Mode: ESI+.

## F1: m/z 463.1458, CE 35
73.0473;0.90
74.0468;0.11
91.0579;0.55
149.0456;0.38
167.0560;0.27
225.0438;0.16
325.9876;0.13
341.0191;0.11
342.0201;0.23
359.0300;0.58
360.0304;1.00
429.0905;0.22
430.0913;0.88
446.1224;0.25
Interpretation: Reads as siloxane background ion. Eluted at 15.9 min.

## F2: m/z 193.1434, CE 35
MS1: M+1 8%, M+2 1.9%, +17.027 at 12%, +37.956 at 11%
50.9947;0.04
59.0495;1.00 [C3H7O+]
107.0665;0.03
117.0915;0.04 [C6H13O2+ (loss of C3H8O2)]
159.0781;0.04
Interpretation: Likely formula C9H20O4 ([M+H]+, ion C9H21O4+). Eluted at 15.9 min.
Structure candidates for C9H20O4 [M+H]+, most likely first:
3-[3-(3-hydroxypropoxy)propoxy]propan-1-ol, OCCCOCCCOCCCO 0.19
CC(CO)OCCCOCCCO (in silico) 0.10
none of these 0.71

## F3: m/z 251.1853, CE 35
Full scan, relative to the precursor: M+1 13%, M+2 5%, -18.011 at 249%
53.9779;0.06
57.0338;0.14 [C3H5O+]
59.0496;1.00 [C3H7O+]
117.0917;0.08 [C6H13O2+]
176.8759;0.12
182.0359;0.05
213.1238;0.06
Interpretation: [M+H]+ of C12H26O5; best candidate, uncertain: Tetrapropylene glycol, CC(O)COC(C)COC(C)COC(C)CO. Class: Organooxygen compounds. Eluted at 15.9 min.
Structure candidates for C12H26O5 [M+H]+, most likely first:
Tetrapropylene glycol, CC(O)COC(C)COC(C)COC(C)CO 0.53
CC(O)COC(C)COCC(C)OCC(C)O 0.06
1-[2-[2-(2-hydroxypropoxy)propoxy]propoxy]propan-2-ol, CC(O)COCC(C)OCC(C)OCC(C)O 0.05
CC(O)COCC(C)OC(C)COCC(C)O 0.05
3-[3-[3-(3-hydroxypropoxy)propoxy]propoxy]propan-1-ol, OCCCOCCCOCCCOCCCO 0.05
none of these 0.26

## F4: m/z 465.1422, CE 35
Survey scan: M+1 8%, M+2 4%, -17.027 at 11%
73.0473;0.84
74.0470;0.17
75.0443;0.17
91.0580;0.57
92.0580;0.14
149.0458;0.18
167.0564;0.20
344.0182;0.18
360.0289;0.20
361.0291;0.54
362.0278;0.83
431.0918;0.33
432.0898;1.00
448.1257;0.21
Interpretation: Reads as metal adduct ion. Eluted at 15.9 min.

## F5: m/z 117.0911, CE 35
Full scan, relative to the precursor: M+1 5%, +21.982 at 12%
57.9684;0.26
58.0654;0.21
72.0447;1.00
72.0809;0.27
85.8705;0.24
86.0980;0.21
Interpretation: Unknown. Eluted at 15.9 min.

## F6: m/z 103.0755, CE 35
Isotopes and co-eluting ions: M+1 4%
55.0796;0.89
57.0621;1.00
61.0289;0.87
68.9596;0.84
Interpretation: Ion formula C5H11O2+; adduct and structure open. May be an in-source fragment. Some main peaks are unassigned, so the spectrum may be mixed. Eluted at 15.9 min.

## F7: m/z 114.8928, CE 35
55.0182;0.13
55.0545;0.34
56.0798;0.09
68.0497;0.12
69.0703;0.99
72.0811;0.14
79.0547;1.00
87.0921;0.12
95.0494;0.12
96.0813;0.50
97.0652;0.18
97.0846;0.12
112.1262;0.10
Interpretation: Not annotated. The spectrum may be mixed. Eluted at 15.9 min.

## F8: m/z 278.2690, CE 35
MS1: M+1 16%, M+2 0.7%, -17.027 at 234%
57.0703;0.37 [C4H9+]
59.0496;1.00 [C3H7O+]
71.0860;0.34 [C5H11+]
85.1017;0.24 [C6H13+]
103.0759;0.67 [C5H11O2+]
121.0865;0.15 [C5H13O3+]
149.0239;0.12
201.0477;0.02
219.0579;0.05
Interpretation: Tentatively 1-[2-(2-methoxyethoxy)ethoxy]decane, CCCCCCCCCCOCCOCCOC or a related isomer (C15H32O3, [M+NH4]+). Eluted at 15.9 min.
Structure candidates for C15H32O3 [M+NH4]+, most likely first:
1-[2-(2-methoxyethoxy)ethoxy]decane, CCCCCCCCCCOCCOCCOC 0.52
2-(1-decoxypropan-2-yloxy)ethanol, CCCCCCCCCCOCC(C)OCCO 0.04
none of these 0.44

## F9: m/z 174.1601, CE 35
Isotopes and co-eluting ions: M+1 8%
58.0654;0.08 [C3H8N+]
72.0447;0.08 [C3H6NO+]
84.0811;0.05 [C5H10N+ (loss of C3H10N2O)]
84.8674;0.04
96.1028;0.04
100.0762;1.00 [C5H10NO+ (loss of C3H10N2)]
122.0163;0.04
149.0707;0.04
156.1501;0.11 [C8H18N3+ (loss of H2O)]
174.1609;0.24 [C8H20N3O+ (precursor)]
Interpretation: [M+H]+ of C8H19N3O; best candidate, uncertain: N-[3-(3-aminopropylamino)propyl]acetamide, CC(=O)NCCCNCCCN. Eluted at 15.9 min.
Structure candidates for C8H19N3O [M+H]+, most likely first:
N-[3-(3-aminopropylamino)propyl]acetamide, CC(=O)NCCCNCCCN 0.51
none of these 0.49

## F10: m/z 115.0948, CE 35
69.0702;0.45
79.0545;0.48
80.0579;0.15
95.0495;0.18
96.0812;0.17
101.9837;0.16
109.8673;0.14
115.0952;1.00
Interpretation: [M+H]+ of C6H11NO; best candidate, uncertain: Caprolactam, OC1=NCCCCC1. The selected precursor is its M+1 isotope peak. The spectrum may be mixed. Eluted at 15.9 min.

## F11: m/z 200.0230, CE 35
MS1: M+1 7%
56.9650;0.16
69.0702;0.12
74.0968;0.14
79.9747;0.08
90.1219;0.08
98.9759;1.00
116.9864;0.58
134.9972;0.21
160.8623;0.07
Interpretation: Reads as inorganic or metal-containing ion. Eluted at 15.9 min.

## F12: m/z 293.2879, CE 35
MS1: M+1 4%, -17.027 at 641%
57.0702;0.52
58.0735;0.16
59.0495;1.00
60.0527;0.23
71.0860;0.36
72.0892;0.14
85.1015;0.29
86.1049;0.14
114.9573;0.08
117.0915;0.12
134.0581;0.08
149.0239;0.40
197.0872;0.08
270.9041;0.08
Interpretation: Likely formula C16H34O3 ([M+NH4]+, ion C16H38NO3+). The selected precursor is its M+1 isotope peak. Eluted at 15.9 min.

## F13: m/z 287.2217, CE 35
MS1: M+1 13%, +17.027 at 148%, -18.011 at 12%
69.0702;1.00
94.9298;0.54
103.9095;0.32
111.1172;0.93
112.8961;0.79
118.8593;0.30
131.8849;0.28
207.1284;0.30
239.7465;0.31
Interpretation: Likely 2,2,4-Trimethyl-1,3-pentadienol diisobutyrate, CC(C)C(=O)OCC(C)(C)C(OC(=O)C(C)C)C(C)C (C16H30O4, [M+H]+). Some main peaks are unassigned, so the spectrum may be mixed. Eluted at 15.9 min.

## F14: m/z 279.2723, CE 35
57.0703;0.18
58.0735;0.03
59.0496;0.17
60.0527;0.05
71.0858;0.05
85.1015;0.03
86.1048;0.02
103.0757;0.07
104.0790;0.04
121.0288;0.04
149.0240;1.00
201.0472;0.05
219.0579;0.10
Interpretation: Ion formula C15H36NO3+; adduct and structure open. The selected precursor is its M+1 isotope peak. The spectrum may be mixed. Eluted at 16.0 min.

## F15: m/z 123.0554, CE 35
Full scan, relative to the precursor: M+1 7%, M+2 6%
53.9155;0.16
60.0579;0.21
76.0363;0.16
78.9181;0.21
80.0500;0.86 [C5H6N+ (loss of HNCO)]
123.0560;1.00 [C6H7N2O+ (precursor)]
Interpretation: Likely formula C6H6N2O ([M+H]+, ion C6H7N2O+). Eluted at 16.0 min.
Structure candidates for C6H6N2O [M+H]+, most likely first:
Nicotinamide, NC(=O)c1cccnc1 0.48
Isonicotinamide, NC(=O)c1ccncc1 0.21
4H-pyrrolo[1,2-e][1,2,5]oxadiazine, C1=NOc2cccn2C1 0.10
none of these 0.21

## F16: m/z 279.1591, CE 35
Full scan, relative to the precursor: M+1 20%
57.0703;0.19 [C4H9+]
58.0736;0.03
59.0496;0.29 [C3H7O+]
71.0860;0.09 [C5H11+]
85.1015;0.05 [C6H13+]
103.0759;0.14 [C5H11O2+]
104.0790;0.05
121.0288;0.05 [C7H5O2+]
121.0866;0.02
149.0240;1.00 [C8H5O3+]
201.0468;0.05
219.0577;0.08
Interpretation: Likely formula C16H22O4 ([M+H]+, ion C16H23O4+). Eluted at 16.0 min.
Structure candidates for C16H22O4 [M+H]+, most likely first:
Dibutyl phthalate, CCCCOC(=O)c1ccccc1C(=O)OCCCC 0.30
Octyl hydrogen phthalate, CCCCCCCCOC(=O)c1ccccc1C(=O)O 0.08
Diisobutyl phthalate, CC(C)COC(=O)c1ccccc1C(=O)OCC(C)C 0.06
none of these 0.56

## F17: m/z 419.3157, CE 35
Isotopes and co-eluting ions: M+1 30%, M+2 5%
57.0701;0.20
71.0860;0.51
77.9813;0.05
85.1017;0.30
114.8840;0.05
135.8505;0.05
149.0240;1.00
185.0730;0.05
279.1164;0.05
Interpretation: Ranked ion formulas (unconfirmed): C26H43O4+ 0.88. Under C26H43O4+: peaks explained: 149.0240 C8H5O3+, 85.1017 C6H13+, 71.0860 C5H11+, 57.0701 C4H9+. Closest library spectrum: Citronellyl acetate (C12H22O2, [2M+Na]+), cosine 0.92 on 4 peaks; too weak to name it. Eluted at 16.0 min.

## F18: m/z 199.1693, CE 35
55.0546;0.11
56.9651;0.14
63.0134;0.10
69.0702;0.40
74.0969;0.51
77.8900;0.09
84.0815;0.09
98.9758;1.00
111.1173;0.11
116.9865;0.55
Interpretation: Ion formula probably C12H23O2+. Some main peaks are unassigned, so the spectrum may be mixed. The spectrum may be mixed. Eluted at 16.0 min.

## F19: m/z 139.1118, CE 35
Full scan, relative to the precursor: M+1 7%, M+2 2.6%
50.9509;0.09
69.0340;1.00 [C4H5O+ (loss of C5H10)]
94.9302;0.13
97.0651;0.17 [C6H9O+ (loss of C3H6)]
139.1125;0.77 [C9H15O+ (precursor)]
Interpretation: Tentatively Isophorone, CC1=CC(=O)CC(C)(C)C1 or a related isomer (C9H14O, [M+H]+). Eluted at 16.0 min.
Structure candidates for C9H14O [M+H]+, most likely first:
Isophorone, CC1=CC(=O)CC(C)(C)C1 0.48
6-methylocta-2,5-dien-4-one, CC=CC(=O)C=C(C)CC 0.08
Nona-2,5-dien-4-one, CC=CC(=O)C=CCCC 0.03
none of these 0.41

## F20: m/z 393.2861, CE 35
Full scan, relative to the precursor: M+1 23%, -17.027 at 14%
69.9902;0.06
112.8963;0.17
117.8847;0.06
376.2610;1.00 [C21H34N3O3+ (loss of NH3)]
Interpretation: Ion formula probably C21H37N4O3+. Eluted at 16.0 min.

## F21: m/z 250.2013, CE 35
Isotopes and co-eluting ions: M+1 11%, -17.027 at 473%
57.0339;1.00 [C3H5O+]
59.0495;0.44 [C3H7O+]
61.9423;0.08
98.9385;0.08
112.8960;0.11
157.1226;0.18 [C9H17O2+ (loss of C3H11NO2)]
176.8760;0.15
233.1757;0.08 [C12H25O4+ (loss of NH3)]
Interpretation: Ion formula probably C12H28NO4+. Eluted at 16.0 min.
Structure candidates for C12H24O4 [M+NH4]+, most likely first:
C=CCOCC(C)OCC(C)OCC(C)O 0.31
2-[2-(2-prop-2-enoxypropoxy)propoxy]propan-1-ol, C=CCOC(C)COC(C)COC(C)CO 0.05
none of these 0.64

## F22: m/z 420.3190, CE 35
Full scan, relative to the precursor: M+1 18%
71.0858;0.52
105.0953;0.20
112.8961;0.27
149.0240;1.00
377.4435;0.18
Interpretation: Tentatively Diisononyl phthalate, CC(C)CCCCCCOC(=O)c1ccccc1C(=O)OCCCCCCC(C)C or a related isomer (C26H42O4, [M+H]+). The selected precursor is its M+1 isotope peak. Eluted at 16.0 min.

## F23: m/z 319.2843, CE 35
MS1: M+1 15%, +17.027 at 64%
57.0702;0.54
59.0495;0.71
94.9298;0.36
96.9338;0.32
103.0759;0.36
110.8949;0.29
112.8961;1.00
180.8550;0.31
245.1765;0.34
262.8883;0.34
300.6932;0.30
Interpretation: Ion formula probably C18H39O4+. This ion alone may not settle the call. Some main peaks are unassigned, so the spectrum may be mixed. Eluted at 16.0 min.

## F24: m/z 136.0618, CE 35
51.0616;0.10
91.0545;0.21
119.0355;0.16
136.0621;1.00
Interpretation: Ion formula C5H6N5+; adduct and structure open. The spectrum may be mixed. Eluted at 16.0 min.

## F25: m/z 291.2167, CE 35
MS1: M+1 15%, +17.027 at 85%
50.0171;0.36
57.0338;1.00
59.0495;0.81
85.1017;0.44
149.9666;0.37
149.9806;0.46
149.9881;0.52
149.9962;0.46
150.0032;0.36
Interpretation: Ion formula C15H31O5+; adduct and structure open. This scan alone may not settle the call. Eluted at 16.0 min.

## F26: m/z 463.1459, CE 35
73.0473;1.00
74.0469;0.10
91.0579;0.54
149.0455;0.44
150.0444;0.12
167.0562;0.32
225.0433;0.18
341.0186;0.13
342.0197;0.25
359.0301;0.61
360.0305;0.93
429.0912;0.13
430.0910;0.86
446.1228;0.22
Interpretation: Reads as siloxane background ion. Eluted at 16.0 min.

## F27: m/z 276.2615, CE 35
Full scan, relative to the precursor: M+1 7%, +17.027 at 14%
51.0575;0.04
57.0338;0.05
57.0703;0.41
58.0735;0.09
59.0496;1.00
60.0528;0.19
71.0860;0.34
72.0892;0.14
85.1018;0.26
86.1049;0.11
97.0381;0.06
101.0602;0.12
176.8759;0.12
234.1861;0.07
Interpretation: Likely formula C16H34O3 ([M+H]+, ion C16H35O3+). The selected precursor is its M+1 isotope peak. Eluted at 16.0 min.

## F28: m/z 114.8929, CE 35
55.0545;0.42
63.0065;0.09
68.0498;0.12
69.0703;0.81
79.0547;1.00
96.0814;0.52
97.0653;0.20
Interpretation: Not annotated. The spectrum may be mixed. Eluted at 16.0 min.

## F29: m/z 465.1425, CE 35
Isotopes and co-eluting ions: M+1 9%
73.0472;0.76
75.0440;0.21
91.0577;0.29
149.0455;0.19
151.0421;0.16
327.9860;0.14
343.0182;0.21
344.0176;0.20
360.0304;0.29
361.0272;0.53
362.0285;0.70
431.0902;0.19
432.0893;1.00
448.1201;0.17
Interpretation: Reads as metal adduct ion. Eluted at 16.0 min.

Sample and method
Sample origin: Vibrio cholerae
Acquired on: Thermo Fusion Orbitrap
Method: hilic pos
Strain: N16961 background
Material: bacterial cells
Sample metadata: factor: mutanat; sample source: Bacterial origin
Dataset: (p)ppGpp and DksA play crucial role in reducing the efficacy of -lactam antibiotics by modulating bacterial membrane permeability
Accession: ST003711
